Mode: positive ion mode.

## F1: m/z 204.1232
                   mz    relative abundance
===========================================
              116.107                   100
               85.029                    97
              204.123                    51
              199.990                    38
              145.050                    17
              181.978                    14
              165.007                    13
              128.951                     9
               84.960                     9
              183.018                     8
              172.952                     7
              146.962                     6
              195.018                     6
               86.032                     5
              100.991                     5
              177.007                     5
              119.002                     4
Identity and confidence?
The ion is C9H18NO4+. This scan alone may not settle the call. Retention 0.4 min.
Peak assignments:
- m/z 85.029 C4H5O2+ (C5H13NO2 lost)
- m/z 116.107 C6H14NO+ (C3H4O3 lost)
- m/z 145.050 C6H9O4+ (C3H9N lost)
- m/z 204.123 C9H18NO4+ precursor

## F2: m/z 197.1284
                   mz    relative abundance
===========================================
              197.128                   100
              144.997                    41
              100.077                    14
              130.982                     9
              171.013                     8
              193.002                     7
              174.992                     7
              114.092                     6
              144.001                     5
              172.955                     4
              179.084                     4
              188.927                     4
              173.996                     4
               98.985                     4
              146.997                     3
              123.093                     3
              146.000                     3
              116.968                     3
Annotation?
Tentative composition C10H17N2O2+. This scan alone may not settle the call. Retention 0.4 min.

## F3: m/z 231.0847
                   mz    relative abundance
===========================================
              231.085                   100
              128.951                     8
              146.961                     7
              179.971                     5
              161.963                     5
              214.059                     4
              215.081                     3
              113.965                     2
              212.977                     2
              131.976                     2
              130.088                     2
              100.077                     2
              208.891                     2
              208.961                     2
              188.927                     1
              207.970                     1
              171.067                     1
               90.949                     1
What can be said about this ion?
Tentative composition C9H12N4NaO2+. This ion alone may not settle the call. Retention 0.4 min.

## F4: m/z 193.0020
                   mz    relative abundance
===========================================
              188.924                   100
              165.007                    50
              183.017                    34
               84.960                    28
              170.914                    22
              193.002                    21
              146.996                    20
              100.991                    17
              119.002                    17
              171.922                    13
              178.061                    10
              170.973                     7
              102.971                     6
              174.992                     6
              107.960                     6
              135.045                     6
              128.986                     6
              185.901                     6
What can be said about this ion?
Precursor loses CO to 165.007, CH2O2 to 146.996, C2H2O3 to 119.002. Retention 0.4 min.

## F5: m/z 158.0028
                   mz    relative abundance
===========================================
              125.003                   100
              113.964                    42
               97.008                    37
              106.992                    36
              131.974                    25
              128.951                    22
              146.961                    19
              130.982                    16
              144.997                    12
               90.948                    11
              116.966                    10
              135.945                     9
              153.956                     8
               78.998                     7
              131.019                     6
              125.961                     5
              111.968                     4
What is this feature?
Reads as inorganic or metal-containing ion. Retention 0.4 min.

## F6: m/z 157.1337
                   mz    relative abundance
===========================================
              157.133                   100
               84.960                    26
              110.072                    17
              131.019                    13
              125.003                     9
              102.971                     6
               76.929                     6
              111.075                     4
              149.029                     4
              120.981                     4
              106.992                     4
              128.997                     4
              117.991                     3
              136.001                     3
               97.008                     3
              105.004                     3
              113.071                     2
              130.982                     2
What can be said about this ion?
Tentative composition C8H17N2O+. This scan alone may not settle the call. Retention 0.4 min.

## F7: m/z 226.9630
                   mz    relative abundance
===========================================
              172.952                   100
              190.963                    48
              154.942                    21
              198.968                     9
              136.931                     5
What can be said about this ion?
Reads as inorganic or metal-containing ion. Retention 0.4 min.

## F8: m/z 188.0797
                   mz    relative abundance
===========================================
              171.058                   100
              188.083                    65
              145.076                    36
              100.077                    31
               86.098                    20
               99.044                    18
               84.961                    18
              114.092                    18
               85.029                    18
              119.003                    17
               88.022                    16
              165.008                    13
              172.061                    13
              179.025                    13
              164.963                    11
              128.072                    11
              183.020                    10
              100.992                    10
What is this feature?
Low-mass fragments fit 128.072 C6H10NO2+. Retention 0.5 min.

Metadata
Species: Homo sapiens
Acquired on: Q Exactive
Preparation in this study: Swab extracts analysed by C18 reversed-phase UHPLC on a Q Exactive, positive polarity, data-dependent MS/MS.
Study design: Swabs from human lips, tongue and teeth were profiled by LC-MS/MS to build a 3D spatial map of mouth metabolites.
Method: C18 RP-UHPLC, Q Exactive, positive mode
Material: mouth swab
Dataset: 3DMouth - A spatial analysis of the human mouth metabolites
